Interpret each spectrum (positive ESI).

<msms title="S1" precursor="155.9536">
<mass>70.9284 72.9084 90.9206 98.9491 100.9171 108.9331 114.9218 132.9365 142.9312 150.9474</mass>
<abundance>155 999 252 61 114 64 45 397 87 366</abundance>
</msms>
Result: Reads as inorganic or metal-containing ion. Retention 9.5 min.

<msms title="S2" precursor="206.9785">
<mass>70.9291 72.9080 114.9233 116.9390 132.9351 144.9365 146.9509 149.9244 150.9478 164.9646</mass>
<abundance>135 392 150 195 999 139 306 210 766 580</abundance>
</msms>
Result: Reads as inorganic or metal-containing ion. Retention 9.5 min.

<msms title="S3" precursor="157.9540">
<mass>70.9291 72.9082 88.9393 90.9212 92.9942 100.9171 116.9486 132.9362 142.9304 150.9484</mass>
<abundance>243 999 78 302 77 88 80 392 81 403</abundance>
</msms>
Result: Reads as inorganic or metal-containing ion. Retention 9.4 min.

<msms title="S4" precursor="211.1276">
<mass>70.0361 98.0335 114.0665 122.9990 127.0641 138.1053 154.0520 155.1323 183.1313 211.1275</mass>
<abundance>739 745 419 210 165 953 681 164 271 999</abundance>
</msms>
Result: Losses from the precursor: CO to 183.1313. Low-mass fragments fit 114.0665 C4H8N3O+. No confident formula. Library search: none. Retention 9.7 min.

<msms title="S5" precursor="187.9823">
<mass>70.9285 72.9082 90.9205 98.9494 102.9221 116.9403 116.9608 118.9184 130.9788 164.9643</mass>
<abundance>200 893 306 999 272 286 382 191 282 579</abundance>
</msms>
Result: Reads as inorganic or metal-containing ion. Retention 9.5 min.

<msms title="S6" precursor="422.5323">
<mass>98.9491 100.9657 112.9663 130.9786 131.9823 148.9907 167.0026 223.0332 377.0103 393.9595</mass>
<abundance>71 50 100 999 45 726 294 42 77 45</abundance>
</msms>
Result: Reads as inorganic or metal-containing ion. Retention 9.6 min.

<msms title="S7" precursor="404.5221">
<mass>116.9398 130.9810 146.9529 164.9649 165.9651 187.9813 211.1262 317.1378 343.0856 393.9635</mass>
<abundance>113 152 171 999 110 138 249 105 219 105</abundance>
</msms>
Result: Reads as inorganic or metal-containing ion. Retention 10.0 min.

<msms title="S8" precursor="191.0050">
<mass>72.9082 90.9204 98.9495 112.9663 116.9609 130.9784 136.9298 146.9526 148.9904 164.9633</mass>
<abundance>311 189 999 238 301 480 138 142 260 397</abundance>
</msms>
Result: Reads as inorganic or metal-containing ion. Retention 9.5 min.

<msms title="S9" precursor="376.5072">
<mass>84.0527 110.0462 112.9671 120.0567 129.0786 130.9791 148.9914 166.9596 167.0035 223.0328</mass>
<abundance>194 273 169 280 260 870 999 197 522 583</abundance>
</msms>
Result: Reads as inorganic or metal-containing ion. This scan alone may not settle the call. Retention 9.6 min.

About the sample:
Source: Staphylococcus sp.
Mass spectrometer: impact HD
Sample: material: culture extract of skin isolate; setting: human skin isolate; medium: TSB; extract: SPE HLB, 100% MeOH elution
Study: Human Skin Microbiome Isolates
